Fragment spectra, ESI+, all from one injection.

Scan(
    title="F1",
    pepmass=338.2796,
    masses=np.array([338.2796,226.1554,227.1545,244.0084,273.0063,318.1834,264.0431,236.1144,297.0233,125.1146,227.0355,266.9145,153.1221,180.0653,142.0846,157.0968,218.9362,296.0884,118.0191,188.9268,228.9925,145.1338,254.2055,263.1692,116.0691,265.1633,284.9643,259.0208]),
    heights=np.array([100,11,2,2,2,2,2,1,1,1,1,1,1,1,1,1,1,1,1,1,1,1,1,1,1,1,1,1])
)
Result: No confident match or formula. Observed at 178 s.

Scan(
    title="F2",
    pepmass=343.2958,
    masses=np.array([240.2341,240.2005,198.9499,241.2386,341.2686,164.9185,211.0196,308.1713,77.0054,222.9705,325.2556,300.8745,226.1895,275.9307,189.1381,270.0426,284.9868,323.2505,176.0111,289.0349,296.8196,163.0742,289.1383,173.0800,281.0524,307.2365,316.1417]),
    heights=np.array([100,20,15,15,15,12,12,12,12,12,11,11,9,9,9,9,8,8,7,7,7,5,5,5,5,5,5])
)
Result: Ion formula probably C19H39N2O3+. Observed at 187 s.

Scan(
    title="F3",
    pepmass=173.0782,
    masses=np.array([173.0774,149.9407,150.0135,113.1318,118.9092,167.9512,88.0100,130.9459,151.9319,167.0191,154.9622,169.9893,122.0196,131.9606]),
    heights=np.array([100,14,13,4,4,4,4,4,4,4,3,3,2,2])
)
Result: Ion formula probably C6H14NaO4+. This spectrum alone may not be enough to confirm it. Observed at 198 s.

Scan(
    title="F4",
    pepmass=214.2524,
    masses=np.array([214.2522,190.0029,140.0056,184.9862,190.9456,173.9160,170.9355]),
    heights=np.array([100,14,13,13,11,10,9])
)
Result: Ion formula probably C14H32N+. Observed at 203 s.

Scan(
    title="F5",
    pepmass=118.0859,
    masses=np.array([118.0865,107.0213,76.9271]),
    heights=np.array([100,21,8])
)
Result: Ion formula C5H12NO2+; adduct and structure open. A better scan would help confirm this. Observed at 235 s.

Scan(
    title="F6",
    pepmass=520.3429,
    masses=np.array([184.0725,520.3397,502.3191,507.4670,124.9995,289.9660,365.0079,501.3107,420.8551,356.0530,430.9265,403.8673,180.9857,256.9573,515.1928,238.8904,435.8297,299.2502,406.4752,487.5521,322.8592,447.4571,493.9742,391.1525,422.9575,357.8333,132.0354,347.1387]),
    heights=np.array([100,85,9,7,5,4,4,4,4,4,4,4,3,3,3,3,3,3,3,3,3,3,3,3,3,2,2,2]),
    label=["C5H15NO4P+","C26H51NO7P+ precursor","","","C2H6O4P+","","","","","","","","","","","","","","","","","","","","","","",""]
)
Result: Likely formula C26H50NO7P ([M+H]+, ion C26H51NO7P+). Class: Glycerophospholipids. A better scan would help confirm this. Observed at 243 s.

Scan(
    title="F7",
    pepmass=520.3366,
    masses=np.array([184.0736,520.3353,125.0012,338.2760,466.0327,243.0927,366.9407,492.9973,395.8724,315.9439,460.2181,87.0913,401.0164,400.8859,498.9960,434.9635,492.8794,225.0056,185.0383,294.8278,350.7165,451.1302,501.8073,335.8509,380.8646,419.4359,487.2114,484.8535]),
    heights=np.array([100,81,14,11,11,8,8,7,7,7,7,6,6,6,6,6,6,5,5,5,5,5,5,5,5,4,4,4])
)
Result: Tentatively the lipid LPC 18:2 (C26H50NO7P, [M+H]+). Observed at 244 s.

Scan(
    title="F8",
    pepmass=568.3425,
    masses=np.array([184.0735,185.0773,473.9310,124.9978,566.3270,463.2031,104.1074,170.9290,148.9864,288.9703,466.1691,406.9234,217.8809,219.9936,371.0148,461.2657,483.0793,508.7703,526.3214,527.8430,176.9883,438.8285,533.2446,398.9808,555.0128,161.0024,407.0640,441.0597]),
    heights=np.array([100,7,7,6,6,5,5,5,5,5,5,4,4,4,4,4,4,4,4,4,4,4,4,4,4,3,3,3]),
    label=["C5H15NO4P+","","","","","","C5H14NO+","","","","","","","","","","","","","","","","","","","","",""]
)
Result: Tentatively the lipid LPC 22:6 (C30H50NO7P, [M+H]+). Observed at 245 s.

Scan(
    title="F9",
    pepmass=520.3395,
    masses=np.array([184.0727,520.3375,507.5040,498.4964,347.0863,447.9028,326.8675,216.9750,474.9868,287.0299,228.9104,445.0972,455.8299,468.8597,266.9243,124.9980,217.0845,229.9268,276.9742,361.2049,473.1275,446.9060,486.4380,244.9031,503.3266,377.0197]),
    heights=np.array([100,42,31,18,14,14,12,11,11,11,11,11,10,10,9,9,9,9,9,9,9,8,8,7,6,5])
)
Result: Tentatively the lipid LPC 18:2 (C26H50NO7P, [M+H]+). Observed at 245 s.

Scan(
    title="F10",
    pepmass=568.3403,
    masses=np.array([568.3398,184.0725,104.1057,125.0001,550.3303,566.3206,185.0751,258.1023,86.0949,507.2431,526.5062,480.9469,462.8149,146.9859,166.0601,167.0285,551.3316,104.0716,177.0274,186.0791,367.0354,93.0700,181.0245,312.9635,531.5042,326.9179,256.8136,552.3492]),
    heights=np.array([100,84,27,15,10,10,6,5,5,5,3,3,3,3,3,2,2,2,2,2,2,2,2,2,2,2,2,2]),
    label=["C30H51NO7P+ precursor","C5H15NO4P+","C5H14NO+","C2H6O4P+","C30H49NO6P+ (H2O lost)","","","","C5H12N+","","","","","","","","","","","","","","","","","","",""]
)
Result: Tentatively the lipid LPC 22:6 (C30H50NO7P, [M+H]+). Observed at 250 s.

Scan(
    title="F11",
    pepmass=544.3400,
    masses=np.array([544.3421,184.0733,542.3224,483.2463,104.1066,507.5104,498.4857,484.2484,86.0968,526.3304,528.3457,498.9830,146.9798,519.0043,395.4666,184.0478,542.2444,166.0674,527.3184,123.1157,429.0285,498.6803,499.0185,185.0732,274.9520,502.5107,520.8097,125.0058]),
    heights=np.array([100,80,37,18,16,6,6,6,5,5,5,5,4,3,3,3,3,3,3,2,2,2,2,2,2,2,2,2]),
    label=["C28H51NO7P+ precursor","C5H15NO4P+","","","C5H14NO+","","","","C5H12N+","C28H49NO6P+ (H2O lost)","","","","","","","","","","","","","","","","","",""]
)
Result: Tentatively the lipid LPC 20:4 (C28H50NO7P, [M+H]+). Observed at 251 s.

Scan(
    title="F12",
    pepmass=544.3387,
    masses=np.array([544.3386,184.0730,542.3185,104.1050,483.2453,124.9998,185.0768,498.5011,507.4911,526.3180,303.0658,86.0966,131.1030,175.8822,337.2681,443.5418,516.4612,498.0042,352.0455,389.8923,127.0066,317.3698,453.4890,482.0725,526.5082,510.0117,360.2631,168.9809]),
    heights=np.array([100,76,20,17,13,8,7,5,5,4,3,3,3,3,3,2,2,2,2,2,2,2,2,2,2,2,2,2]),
    label=["C28H51NO7P+ precursor","C5H15NO4P+","","","","C2H6O4P+","","","","","","C5H12N+","","","","","","","","","","","","","","","",""]
)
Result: Likely formula C28H50NO7P ([M+H]+, ion C28H51NO7P+). Class: Glycerophospholipids. A better scan would help confirm this. Observed at 252 s.

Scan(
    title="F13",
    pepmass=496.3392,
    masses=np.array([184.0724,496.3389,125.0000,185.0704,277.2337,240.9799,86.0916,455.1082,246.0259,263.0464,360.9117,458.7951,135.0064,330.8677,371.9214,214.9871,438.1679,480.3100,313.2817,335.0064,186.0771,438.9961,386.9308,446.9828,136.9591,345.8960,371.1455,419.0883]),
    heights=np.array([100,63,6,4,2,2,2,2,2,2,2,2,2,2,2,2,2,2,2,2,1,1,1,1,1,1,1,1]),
    label=["C5H15NO4P+","C24H51NO7P+ precursor","C2H6O4P+","","","","","","","","","","","","","","","","","","","","","","","","",""]
)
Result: Ion formula C24H51NO7P+; adduct and structure open. A better scan would help confirm this. Observed at 258 s.

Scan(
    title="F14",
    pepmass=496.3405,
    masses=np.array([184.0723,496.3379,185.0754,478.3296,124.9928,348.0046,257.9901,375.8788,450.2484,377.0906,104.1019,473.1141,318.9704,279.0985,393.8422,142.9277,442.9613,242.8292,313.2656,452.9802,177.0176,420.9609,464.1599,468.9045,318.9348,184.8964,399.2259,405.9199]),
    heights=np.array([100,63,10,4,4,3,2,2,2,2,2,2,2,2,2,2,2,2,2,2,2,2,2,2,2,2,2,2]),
    label=["C5H15NO4P+","C24H51NO7P+ precursor","","","","","","","","","","","","","","","","","","","","","","","","","",""]
)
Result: Ion formula C24H51NO7P+; adduct and structure open. A better scan would help confirm this. Observed at 259 s.

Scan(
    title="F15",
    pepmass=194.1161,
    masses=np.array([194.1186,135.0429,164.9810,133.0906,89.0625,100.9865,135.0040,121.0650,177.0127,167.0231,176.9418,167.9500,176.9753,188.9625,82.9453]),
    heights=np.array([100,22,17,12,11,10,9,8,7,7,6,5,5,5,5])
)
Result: Neutral losses: C3H9N to 135.0429. Observed at 265 s.

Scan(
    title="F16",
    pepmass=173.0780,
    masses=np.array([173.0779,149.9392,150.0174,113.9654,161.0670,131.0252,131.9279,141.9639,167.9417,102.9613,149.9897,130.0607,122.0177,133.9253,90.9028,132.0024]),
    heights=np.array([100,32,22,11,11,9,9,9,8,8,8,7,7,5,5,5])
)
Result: Ion formula probably C6H14NaO4+. This spectrum alone may not be enough to confirm it. Observed at 266 s.

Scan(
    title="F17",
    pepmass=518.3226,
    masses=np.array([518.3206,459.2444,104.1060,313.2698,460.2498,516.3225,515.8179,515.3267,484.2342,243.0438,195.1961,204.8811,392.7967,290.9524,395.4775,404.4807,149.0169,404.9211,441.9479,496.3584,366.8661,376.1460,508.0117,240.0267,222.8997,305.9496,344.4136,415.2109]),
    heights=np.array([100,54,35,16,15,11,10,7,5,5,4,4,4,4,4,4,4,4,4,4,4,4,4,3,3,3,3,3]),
    label=["C24H50NNaO7P+ precursor","C21H41NaO7P+ (C3H9N lost)","C5H14NO+","","","","","","","","","","","","","","","","","","","C14H28NNaO7P+","","","","","",""]
)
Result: Probably LPC 16:0, C24H50NO7P, as [M+Na]+. Observed at 268 s.

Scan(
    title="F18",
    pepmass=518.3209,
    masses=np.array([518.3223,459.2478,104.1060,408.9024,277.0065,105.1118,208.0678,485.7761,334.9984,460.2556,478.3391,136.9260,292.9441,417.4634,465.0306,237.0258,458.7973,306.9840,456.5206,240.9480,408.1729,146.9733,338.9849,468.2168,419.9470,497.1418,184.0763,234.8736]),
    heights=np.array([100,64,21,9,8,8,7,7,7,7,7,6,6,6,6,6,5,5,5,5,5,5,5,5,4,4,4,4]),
    label=["C24H50NNaO7P+ precursor","C21H41NaO7P+ (C3H9N lost)","C5H14NO+","","","","","","","","","","","","","","","","","","","","","","","","C12H10NO+",""]
)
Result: Probably LPC 16:0, C24H50NO7P, as [M+Na]+. Observed at 269 s.

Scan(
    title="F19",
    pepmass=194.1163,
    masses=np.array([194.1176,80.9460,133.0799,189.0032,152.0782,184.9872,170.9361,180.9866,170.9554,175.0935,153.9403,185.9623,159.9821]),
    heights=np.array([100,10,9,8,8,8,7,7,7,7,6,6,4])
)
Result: Ion formula probably C11H16NO2+. A better scan would help confirm this. Observed at 294 s.

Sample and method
Acquired on: maXis
Run type: pooled QC
Dataset: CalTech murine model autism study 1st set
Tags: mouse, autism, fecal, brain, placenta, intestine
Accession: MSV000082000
